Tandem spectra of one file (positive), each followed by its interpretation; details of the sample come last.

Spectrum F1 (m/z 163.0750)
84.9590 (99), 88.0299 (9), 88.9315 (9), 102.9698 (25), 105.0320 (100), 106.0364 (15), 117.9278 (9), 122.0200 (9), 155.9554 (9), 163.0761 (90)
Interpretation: The ion is C10H11O2+. This scan alone may not settle the call. Much of the strong signal is not assigned to this ion. RT = 0.8 min

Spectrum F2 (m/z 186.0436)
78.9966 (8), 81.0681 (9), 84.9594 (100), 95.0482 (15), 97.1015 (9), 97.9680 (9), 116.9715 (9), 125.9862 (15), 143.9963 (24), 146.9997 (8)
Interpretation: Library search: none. No confident formula. Losses from the precursor: C3H6 to 143.9963. RT = 1.5 min

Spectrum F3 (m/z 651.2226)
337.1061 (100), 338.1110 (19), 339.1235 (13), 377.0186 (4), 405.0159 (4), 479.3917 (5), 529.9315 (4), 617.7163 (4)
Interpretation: Ion formula probably C36H36NaO10+. This scan alone may not settle the call. Confidence 0.78. RT = 1.9 min.
Peaks: 339.1235 C20H19O5+

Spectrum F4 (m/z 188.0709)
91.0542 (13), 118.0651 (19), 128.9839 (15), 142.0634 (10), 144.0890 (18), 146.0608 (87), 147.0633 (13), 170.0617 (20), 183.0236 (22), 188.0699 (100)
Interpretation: The ion is C11H10NO2+. RT = 2.5 min

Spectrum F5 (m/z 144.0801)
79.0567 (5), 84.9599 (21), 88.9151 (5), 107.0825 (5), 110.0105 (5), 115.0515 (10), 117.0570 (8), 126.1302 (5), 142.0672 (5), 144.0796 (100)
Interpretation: Ion formula probably C10H10N+. This scan alone may not settle the call. RT = 2.6 min

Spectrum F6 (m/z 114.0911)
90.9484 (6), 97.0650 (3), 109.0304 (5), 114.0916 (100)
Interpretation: The ion is C6H12NO+. RT = 2.6 min

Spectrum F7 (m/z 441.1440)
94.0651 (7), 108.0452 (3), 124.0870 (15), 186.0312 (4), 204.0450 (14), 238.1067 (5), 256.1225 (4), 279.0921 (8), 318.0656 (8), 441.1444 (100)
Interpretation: Likely Cc1cc(C)nc(NS(=O)(=O)c2ccc(NC3OC(CO)C(O)C(O)C3O)cc2)n1 (C18H24N4O7S, [M+H]+). Class: Benzene and substituted derivatives. Confidence 0.71. RT = 2.6 min.
Possible structures for C18H24N4O7S [M+H]+ (probability): Cc1cc(C)nc(NS(=O)(=O)c2ccc(NC3OC(CO)C(O)C(O)C3O)cc2)n1: 0.71; something else: 0.29
Peaks: 441.1444 C18H25N4O7S+ (precursor); 318.0656 C12H16NO7S+ (piece *S(=O)(=O)c1ccc(NC2OC(CO)C(O)C(O)C2O)cc1); 279.0921 C12H15N4O2S+ (piece *Nc1ccc(S(=O)(=O)Nc2nc(C)cc(C)n2)cc1); 238.1067 C12H16NO4+; 124.0870 C6H10N3+ (piece *Nc1nc(C)cc(C)n1); 108.0452 C6H6NO+; 94.0651 C6H8N+

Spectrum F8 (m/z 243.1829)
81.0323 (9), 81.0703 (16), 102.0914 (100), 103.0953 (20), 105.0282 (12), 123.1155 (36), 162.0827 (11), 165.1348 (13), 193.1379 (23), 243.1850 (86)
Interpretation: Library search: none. No confident formula. Losses from the precursor: C6H6 to 165.1348. Fragments with one fitting formula: 81.0703 C6H9+. RT = 2.6 min

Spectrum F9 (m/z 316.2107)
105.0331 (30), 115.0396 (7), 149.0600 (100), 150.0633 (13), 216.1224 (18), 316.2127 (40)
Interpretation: Ion formula probably C16H30NO5+. Confidence 0.66. RT = 2.7 min.
Peaks: 316.2127 C16H30NO5+ (precursor); 216.1224 C10H18NO4+; 149.0600 C9H9O2+; 115.0396 C5H7O3+; 105.0331 C7H5O+

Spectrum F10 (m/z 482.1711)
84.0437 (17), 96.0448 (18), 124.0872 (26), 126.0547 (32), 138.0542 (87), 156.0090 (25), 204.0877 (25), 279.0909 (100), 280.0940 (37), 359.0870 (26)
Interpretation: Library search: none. No confident formula. Losses from the precursor: C8H13NO5 to 279.0909. Fragments with one fitting formula: 96.0448 C5H6NO+, 84.0437 C4H6NO+. RT = 2.7 min

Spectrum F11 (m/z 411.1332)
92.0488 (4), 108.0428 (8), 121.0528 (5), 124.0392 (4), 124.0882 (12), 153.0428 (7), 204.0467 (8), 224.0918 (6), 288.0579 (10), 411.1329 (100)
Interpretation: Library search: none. No confident formula. Fragments with one fitting formula: 92.0488 C6H6N+. RT = 2.7 min

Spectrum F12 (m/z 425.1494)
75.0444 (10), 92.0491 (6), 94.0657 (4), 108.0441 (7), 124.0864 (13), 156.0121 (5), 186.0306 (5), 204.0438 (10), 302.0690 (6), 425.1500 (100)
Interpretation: Likely formula C18H24N4O6S ([M+H]+, ion C18H25N4O6S+). Confidence 0.85. RT = 2.8 min.
Possible structures for C18H24N4O6S [M+H]+ (probability): Cc1cc(C)nc(NS(=O)(=O)c2ccc(NC3OC(C)C(O)C(O)C3O)cc2)n1 (in silico): 0.21; something else: 0.79
Peaks: 425.1500 C18H25N4O6S+ (precursor); 302.0690 C12H16NO6S+; 156.0121 C6H6NO2S+; 124.0864 C6H10N3+; 108.0441 C6H6NO+; 94.0657 C6H8N+; 92.0491 C6H6N+; 75.0444 C3H7O2+

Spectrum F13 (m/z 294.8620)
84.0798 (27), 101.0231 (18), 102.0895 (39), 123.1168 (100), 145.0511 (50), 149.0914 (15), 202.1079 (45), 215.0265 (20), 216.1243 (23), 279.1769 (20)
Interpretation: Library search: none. No confident formula. Fragments with one fitting formula: 84.0798 C5H10N+. RT = 2.8 min

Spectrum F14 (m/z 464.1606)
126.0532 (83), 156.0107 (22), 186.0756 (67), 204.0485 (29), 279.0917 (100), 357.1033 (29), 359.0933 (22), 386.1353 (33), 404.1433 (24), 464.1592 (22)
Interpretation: Ion formula probably C20H26N5O6S+. Confidence 0.58. RT = 2.8 min.
Peaks: 464.1592 C20H26N5O6S+ (precursor); 386.1353 C19H20N3O6+; 279.0917 C12H15N4O2S+; 204.0485 C11H10NOS+; 186.0756 C8H12NO4+; 156.0107 C6H6NO2S+; 126.0532 C4H6N4O+•

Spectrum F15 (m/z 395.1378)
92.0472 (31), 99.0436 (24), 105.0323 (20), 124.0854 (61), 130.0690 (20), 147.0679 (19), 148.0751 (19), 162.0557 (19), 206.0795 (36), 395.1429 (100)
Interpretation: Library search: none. No confident formula. RT = 2.8 min

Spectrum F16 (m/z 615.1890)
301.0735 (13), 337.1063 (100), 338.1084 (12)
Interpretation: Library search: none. No confident formula. RT = 2.9 min

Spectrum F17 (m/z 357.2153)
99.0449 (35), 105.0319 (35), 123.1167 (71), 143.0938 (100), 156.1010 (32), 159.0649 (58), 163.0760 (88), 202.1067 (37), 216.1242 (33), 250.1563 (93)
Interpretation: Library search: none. No confident formula. Fragments with one fitting formula: 123.1167 C9H15+, 99.0449 C5H7O2+. RT = 2.9 min

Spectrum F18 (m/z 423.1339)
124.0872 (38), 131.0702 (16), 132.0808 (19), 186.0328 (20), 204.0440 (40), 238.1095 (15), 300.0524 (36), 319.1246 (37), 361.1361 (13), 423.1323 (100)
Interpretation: Likely formula C18H22N4O6S ([M+H]+, ion C18H23N4O6S+). Class: Benzene and substituted derivatives. Confidence 0.89. RT = 2.9 min.
Peaks: 423.1323 C18H23N4O6S+ (precursor); 319.1246 C17H21NO3S+•; 132.0808 C9H10N+; 131.0702 C6H11O3+; 124.0872 C6H10N3+

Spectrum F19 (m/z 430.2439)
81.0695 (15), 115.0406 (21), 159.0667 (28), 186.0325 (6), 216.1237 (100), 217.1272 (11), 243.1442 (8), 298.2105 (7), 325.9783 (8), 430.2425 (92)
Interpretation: Likely COC(=O)CCC(=O)OCCN1C(C)(C)CC(OC(=O)CCC(=O)OC)CC1(C)C (C21H35NO8, [M+H]+). This scan alone may not settle the call. Confidence 0.73. RT = 2.9 min.
Possible structures for C21H35NO8 [M+H]+ (probability): COC(=O)CCC(=O)OCCN1C(C)(C)CC(OC(=O)CCC(=O)OC)CC1(C)C: 0.73; something else: 0.27
Peaks: 430.2425 C21H36NO8+ (precursor); 216.1237 C10H18NO4+; 115.0406 C8H5N+•; 81.0695 C6H9+

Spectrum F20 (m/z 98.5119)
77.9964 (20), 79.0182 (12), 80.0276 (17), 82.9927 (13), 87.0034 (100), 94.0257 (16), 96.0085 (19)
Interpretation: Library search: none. No confident formula. RT = 3.0 min

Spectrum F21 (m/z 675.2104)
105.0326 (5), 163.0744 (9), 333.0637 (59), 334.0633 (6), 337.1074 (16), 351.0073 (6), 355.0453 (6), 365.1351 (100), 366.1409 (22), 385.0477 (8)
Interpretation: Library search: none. Tentative formulas, best first: C24H39N2O20+, score 0.09. RT = 3.2 min

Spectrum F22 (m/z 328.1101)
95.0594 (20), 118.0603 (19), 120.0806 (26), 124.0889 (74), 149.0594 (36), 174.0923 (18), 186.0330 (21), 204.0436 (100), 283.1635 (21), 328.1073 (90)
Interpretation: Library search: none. Tentative formulas, best first: C17H15FN3O3+, score 0.32. Fragments with one fitting formula: 120.0806 C8H10N+. RT = 3.2 min

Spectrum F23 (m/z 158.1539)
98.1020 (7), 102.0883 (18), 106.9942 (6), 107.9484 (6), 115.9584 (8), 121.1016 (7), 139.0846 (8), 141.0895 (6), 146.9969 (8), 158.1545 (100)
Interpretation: Ion formula probably C9H20NO+. RT = 3.8 min

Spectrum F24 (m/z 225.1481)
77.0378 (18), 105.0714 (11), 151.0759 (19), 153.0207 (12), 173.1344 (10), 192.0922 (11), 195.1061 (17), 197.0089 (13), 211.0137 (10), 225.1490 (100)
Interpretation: Likely formula C13H20O3 ([M+H]+, ion C13H21O3+). RT = 3.9 min

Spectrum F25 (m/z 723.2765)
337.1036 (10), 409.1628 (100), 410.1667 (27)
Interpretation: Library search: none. Tentative formulas, best first: C40H44NaO11+, score 0.09. RT = 4.1 min

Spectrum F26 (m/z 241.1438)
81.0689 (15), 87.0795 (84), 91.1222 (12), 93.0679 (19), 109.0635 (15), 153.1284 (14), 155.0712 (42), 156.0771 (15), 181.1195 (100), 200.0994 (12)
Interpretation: Likely formula C13H20O4 ([M+H]+, ion C13H21O4+). RT = 4.3 min

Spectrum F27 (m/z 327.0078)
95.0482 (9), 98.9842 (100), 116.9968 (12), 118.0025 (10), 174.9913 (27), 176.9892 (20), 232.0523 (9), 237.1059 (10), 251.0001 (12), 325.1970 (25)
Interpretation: Likely formula C9H18Cl3O4P ([M+H]+, ion C9H19Cl3O4P+). This scan alone may not settle the call. Confidence 0.75. RT = 4.3 min.
Possible structures for C9H18Cl3O4P [M+H]+ (probability): Tris(1-chloro-2-propyl)phosphate, CC(CCl)OP(=O)(OC(C)CCl)OC(C)CCl: 0.19; Tris(2-chloropropyl) phosphate, CC(Cl)COP(=O)(OCC(C)Cl)OCC(C)Cl: 0.10; something else: 0.71
Peaks: 95.0482 C6H7O+

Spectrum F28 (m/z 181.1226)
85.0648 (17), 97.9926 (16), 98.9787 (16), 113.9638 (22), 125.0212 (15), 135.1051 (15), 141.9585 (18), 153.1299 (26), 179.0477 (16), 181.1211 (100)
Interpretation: Ion formula probably C11H17O2+. The call may need more than this one scan. RT = 4.3 min

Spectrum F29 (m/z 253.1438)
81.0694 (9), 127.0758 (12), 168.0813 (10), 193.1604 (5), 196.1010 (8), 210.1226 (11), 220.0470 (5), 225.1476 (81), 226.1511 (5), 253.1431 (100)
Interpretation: Likely formula C14H20O4 ([M+H]+, ion C14H21O4+). Confidence 0.76. RT = 4.4 min.
Peaks: 253.1431 C14H21O4+ (precursor); 225.1476 C13H21O3+; 127.0758 C7H11O2+; 81.0694 C6H9+

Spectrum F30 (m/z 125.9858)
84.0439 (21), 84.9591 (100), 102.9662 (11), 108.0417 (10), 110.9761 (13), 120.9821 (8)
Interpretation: Reads as calcium adduct ion (CaC3H4NO2+). Confidence 0.65. RT = 4.4 min

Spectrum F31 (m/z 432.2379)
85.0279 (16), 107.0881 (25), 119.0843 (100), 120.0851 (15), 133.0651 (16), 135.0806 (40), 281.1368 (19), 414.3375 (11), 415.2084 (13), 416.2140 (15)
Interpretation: The ion is C24H34NO6+. RT = 4.5 min

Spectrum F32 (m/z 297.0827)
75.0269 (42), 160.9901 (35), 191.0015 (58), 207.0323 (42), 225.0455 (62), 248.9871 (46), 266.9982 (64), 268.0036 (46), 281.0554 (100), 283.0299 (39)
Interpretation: Ion formula probably C12H13F3N2NaO2+. Much of the strong signal is not assigned to this ion. RT = 4.8 min

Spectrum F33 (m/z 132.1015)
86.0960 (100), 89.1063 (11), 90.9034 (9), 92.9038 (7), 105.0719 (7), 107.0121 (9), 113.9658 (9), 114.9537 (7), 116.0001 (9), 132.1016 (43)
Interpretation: Tentatively Leucine, CC(C)CC(N)C(=O)O or a related isomer (C6H13NO2, [M+H]+). Class: Carboxylic acids and derivatives. This scan alone may not settle the call. Confidence 0.54. RT = 4.8 min.
Possible structures for C6H13NO2 [M+H]+ (probability): Leucine, CC(C)CC(N)C(=O)O: 0.54; Isoleucine, CCC(C)C(N)C(=O)O: 0.06; something else: 0.40
Peaks: 132.1016 C6H14NO2+ (precursor); 86.0960 C5H12N+

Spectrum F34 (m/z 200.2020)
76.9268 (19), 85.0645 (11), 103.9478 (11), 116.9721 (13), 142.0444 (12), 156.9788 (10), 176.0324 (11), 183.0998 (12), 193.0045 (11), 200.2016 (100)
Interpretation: The ion is C12H26NO+. This scan alone may not settle the call. RT = 4.9 min

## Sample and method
Mass spectrometer: maXis
Sample: run type: blank
Data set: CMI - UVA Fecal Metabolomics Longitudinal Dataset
Keywords: CMI, GNPS, Fecal, Metabolomics
